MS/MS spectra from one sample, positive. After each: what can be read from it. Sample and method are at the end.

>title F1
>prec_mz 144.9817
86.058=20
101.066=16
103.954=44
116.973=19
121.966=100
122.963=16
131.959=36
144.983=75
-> Likely iron adduct ion: FeC3H7NO2+. Confidence 0.95. Elutes at 549 s.

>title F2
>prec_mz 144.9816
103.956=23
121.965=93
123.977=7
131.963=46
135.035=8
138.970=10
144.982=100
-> Likely inorganic or metal-containing ion. Confidence 0.80. Elutes at 563 s.

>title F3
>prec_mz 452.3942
89.060=8
95.086=4 <C7H11+>
133.085=17
177.114=9
187.150=5
197.226=4 <C14H29+>
239.149=20 <C10H23O6+>
285.277=5
413.372=5
435.369=100 <C24H51O6+ (loss of NH3)>
436.373=21
437.339=7
437.373=5
452.395=29 <C24H54NO6+ (precursor)>
-> Tentatively CCCCCCCCCCCCCCOCCOCCOCCOCCOCCO or a related isomer (C24H50O6, [M+NH4]+). Likely class: Organooxygen compounds. Confidence 0.52. Elutes at 458 s.
Possible structures for C24H50O6 [M+NH4]+ (probability): CCCCCCCCCCCCCCOCCOCCOCCOCCOCCO 52% | other 48%

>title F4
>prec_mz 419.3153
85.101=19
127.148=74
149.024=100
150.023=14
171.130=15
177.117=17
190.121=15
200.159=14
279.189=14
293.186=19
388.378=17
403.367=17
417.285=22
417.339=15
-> Ion formula C26H43O4+; adduct and structure open. Much of the strong signal is not assigned to this ion. Elutes at 545 s.

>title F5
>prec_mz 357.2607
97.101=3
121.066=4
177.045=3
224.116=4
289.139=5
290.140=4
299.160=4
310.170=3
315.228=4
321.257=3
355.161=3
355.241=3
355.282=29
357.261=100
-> Fragments with one fitting formula: 121.066 C8H9O+, 97.101 C7H13+. Formula: undetermined. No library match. Elutes at 575 s.

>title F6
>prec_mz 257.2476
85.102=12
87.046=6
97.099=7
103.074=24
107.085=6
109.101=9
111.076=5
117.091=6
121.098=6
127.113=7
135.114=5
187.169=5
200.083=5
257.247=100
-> Ion formula C16H33O2+; adduct and structure open. Elutes at 478 s.

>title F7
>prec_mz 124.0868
83.107=1
84.081=3 <C5H10N+ (loss of CN2)>
96.079=2
124.087=100 <C6H10N3+ (precursor)>
-> Ion C6H10N3+, likely [M+H]+ of C6H9N3; structure open. Confidence 0.90. Elutes at 568 s.
Possible structures for C6H9N3 [M+H]+ (probability): 3,7-dimethyl-4H-1,2,5-triazepine, CC1=NN=C(C)CN=C1 24% | 3a,4,7,7a-tetrahydro-3H-pyrazolo[3,4-c]pyridine, C1=NCC2N=NCC2C1 7% | 1-azidohex-3-yne, CCC#CCCN=[N+]=[N-] 3% | other 66%

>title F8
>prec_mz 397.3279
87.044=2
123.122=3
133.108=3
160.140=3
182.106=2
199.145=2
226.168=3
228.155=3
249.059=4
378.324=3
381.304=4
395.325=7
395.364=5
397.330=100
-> Best ion formula, uncertain: C22H46NaO4+. This ion alone may not settle the call. Elutes at 500 s.

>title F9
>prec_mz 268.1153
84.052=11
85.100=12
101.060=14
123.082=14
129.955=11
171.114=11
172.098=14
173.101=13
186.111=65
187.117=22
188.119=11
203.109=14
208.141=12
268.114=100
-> Best ion formula, uncertain: C11H19NNaO5+. This scan alone may not settle the call. Elutes at 547 s.

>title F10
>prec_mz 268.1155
87.048=18
101.058=17
107.059=12
149.024=13 <C8H5O3+>
172.094=100 <C6H15NNaO3+ (loss of C5H4O2)>
182.141=14
186.112=70 <C9H16NO3+ (loss of C2H3NaO2)>
187.030=13
187.112=19
208.094=18 <C9H15NNaO3+ (loss of C2H4O2)>
226.115=14
241.130=18
249.149=23
268.115=94 <C11H19NNaO5+ (precursor)>
-> Ion C11H19NNaO5+, likely [M+Na]+ of C11H19NO5; structure open. This scan alone may not settle the call. Confidence 0.72. Elutes at 582 s.
Possible structures for C11H19NO5 [M+Na]+ (probability): CC(=O)OCCCN(CCOC(C)=O)C(C)=O (in silico) 8% | CC(=O)OCCN1CCC(O)C1COC(C)=O 5% | other 87%

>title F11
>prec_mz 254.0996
83.087=9
87.042=12
88.046=7
167.149=6
171.177=7
172.097=100 <C8H14NO3+ (loss of C2H3NaO2)>
173.102=15
180.151=8
186.112=15 <C9H16NO3+ (loss of CHNaO2)>
194.079=13 <C8H13NNaO3+ (loss of C2H4O2)>
195.084=7
196.141=7
237.103=7
254.100=58 <C10H17NNaO5+ (precursor)>
-> Best ion formula, uncertain: C10H17NNaO5+. Likely class: Carboxylic acids and derivatives. This scan alone may not settle the call. Confidence 0.73. Elutes at 537 s.
Possible structures for C10H17NO5 [M+Na]+ (probability): 2-[acetyl(2-acetyloxyethyl)amino]ethyl acetate, CC(=O)OCCN(CCOC(C)=O)C(C)=O 25% | CC(=O)OC1CN2CCC(O)C2C(O)C1O 5% | (2-acetamido-3-acetyloxy-2-methylpropyl) acetate, CC(=O)NC(C)(COC(C)=O)COC(C)=O 3% | other 67%

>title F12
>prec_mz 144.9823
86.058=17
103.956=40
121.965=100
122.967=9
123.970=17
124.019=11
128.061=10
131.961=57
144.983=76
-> Likely iron adduct ion: FeC3H7NO2+. Confidence 0.95. Elutes at 556 s.

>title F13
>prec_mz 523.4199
85.100=18
89.059=72
117.089=20
119.083=15
133.086=100
134.086=15
177.111=65
197.229=22
239.146=20
285.279=21 <C18H37O2+>
286.284=14
327.200=43 <C14H31O8+>
329.307=19 <C20H41O3+>
523.421=94 <C28H59O8+ (precursor)>
-> Best ion formula, uncertain: C28H59O8+. This scan alone may not settle the call. Confidence 0.74. Elutes at 458 s.
Possible structures for C28H58O8 [M+H]+ (probability): CCCCCCCCCCCCCCOCCOCCOCCOCCOCCOCCOCCO 24% | CC(C)(C)OCCCCCCCCCCCCOCCOCCOCCOCCOCCOCCO 3% | other 73%

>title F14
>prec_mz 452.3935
89.059=12
133.086=16
134.088=5
141.163=6 <C10H21+>
177.115=10
203.177=5
239.148=13 <C10H23O6+>
329.304=5
395.335=5
413.384=8
435.368=100 <C24H51O6+ (loss of NH3)>
436.372=21
437.358=6
452.393=14 <C24H54NO6+ (precursor)>
-> Ion C24H54NO6+, likely [M+NH4]+ of C24H50O6; structure open. This scan alone may not settle the call. Confidence 0.87. Elutes at 461 s.
Possible structures for C24H50O6 [M+NH4]+ (probability): CCCCCCCCCCCCCCOCCOCCOCCOCCOCCO 42% | other 58%

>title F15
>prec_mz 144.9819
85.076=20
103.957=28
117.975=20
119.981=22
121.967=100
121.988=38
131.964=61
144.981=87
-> Likely iron adduct ion: FeC3H7NO2+. Confidence 0.95. Elutes at 554 s.

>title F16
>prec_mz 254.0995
87.043=20
97.105=12
113.056=5 <C4H10NaO2+>
153.126=10
172.097=100 <C8H14NO3+ (loss of C2H3NaO2)>
172.145=11
173.101=7
186.109=7
194.074=5
195.092=7
213.103=8
215.064=7
233.158=5
254.099=58 <C10H17NNaO5+ (precursor)>
-> Best ion formula, uncertain: C10H17NNaO5+. This scan alone may not settle the call. Confidence 0.68. Elutes at 535 s.
Possible structures for C10H17NO5 [M+Na]+ (probability): 2-[acetyl(2-acetyloxyethyl)amino]ethyl acetate, CC(=O)OCCN(CCOC(C)=O)C(C)=O 25% | CC(=O)OC1CN2CCC(O)C2C(O)C1O 5% | (2-acetamido-3-acetyloxy-2-methylpropyl) acetate, CC(=O)NC(C)(COC(C)=O)COC(C)=O 3% | other 67%

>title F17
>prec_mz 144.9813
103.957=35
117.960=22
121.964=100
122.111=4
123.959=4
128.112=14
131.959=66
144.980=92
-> Likely iron adduct ion: FeC3H7NO2+. Confidence 0.95. Elutes at 547 s.

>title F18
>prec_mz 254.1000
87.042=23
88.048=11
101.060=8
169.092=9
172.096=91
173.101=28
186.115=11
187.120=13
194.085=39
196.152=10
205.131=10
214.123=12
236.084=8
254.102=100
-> Best ion formula, uncertain: C10H17NNaO5+. This scan alone may not settle the call. Elutes at 536 s.

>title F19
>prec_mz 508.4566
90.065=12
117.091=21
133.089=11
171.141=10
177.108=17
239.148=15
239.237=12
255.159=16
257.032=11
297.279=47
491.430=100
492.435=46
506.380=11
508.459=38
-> Ion formula C28H62NO6+; adduct and structure open. This scan alone may not settle the call. Elutes at 536 s.

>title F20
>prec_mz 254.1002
87.043=13 <C4H7O2+>
88.045=5
112.075=4
147.110=4
158.079=4
172.097=100 <C8H14NO3+ (loss of C2H3NaO2)>
172.133=4
173.099=15
173.122=5
174.110=5
194.080=9 <C8H13NNaO3+ (loss of C2H4O2)>
212.094=5
214.100=4
254.100=81 <C10H17NNaO5+ (precursor)>
-> Ion C10H17NNaO5+, likely [M+Na]+ of C10H17NO5; structure open. This ion alone may not settle the call. Confidence 0.74. Elutes at 570 s.

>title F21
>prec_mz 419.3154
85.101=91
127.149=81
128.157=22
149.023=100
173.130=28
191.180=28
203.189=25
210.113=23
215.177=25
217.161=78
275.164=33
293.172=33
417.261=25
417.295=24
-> Best ion formula, uncertain: C26H43O4+. Elutes at 543 s.

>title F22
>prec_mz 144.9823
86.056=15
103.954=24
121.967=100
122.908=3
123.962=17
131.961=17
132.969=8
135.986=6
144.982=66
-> Likely inorganic or metal-containing ion. Confidence 0.80. Elutes at 569 s.

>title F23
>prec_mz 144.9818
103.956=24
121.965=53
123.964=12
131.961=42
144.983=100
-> Likely inorganic or metal-containing ion. Confidence 0.80. Elutes at 568 s.

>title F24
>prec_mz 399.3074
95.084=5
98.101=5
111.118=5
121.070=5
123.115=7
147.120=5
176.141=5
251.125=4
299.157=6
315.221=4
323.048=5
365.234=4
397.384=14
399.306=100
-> Fragments with one fitting formula: 111.118 C8H15+. Formula: undetermined. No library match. Elutes at 544 s.

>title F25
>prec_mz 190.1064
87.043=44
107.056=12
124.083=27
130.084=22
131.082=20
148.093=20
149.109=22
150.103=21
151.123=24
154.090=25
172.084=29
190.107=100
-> Ion formula C8H16NO4+; adduct and structure open. This scan alone may not settle the call. Much of the strong signal is not assigned to this ion. Elutes at 558 s.

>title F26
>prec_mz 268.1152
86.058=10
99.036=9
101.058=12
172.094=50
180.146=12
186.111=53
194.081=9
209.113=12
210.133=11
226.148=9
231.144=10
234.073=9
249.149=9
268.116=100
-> Best ion formula, uncertain: C11H19NNaO5+. This scan alone may not settle the call. Elutes at 579 s.

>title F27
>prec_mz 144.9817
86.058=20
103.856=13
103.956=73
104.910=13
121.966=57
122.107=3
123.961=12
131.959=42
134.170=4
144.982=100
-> Likely iron adduct ion: FeC3H7NO2+. Confidence 0.95. Elutes at 566 s.

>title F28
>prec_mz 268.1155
95.086=16 <C7H11+>
101.059=21 <C5H9O2+>
117.067=14
151.150=11
172.095=33 <C6H15NNaO3+ (loss of C5H4O2)>
186.111=62 <C7H17NNaO3+ (loss of C4H2O2)>
187.114=21
194.080=12
201.052=15
207.066=14
223.120=14
226.154=11
250.162=11
268.114=100 <C11H19NNaO5+ (precursor)>
-> Best ion formula, uncertain: C11H19NNaO5+. This scan alone may not settle the call. Confidence 0.78. Elutes at 544 s.
Possible structures for C11H19NO5 [M+Na]+ (probability): CC(=O)OCCCN(CCOC(C)=O)C(C)=O (in silico) 8% | CC(=O)OCCN1CCC(O)C1COC(C)=O 4% | other 88%

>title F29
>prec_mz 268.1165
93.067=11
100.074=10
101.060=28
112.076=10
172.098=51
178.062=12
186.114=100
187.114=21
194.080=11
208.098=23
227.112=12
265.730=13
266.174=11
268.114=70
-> Ion C11H19NNaO5+, likely [M+Na]+ of C11H19NO5; structure open. Elutes at 578 s.

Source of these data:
Listed for the study as a whole: Homo sapiens, environmental samples
Acquired on: maXis
Study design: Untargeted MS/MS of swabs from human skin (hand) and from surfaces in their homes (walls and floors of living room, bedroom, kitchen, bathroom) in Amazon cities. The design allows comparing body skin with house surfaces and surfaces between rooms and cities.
Preparation in this study: Swab samples extracted and analysed by LC-MS/MS on a maXis QTOF instrument; samples run in 96-well plates.
Material: house floor surface
Title: Amazon skin and environmental samples
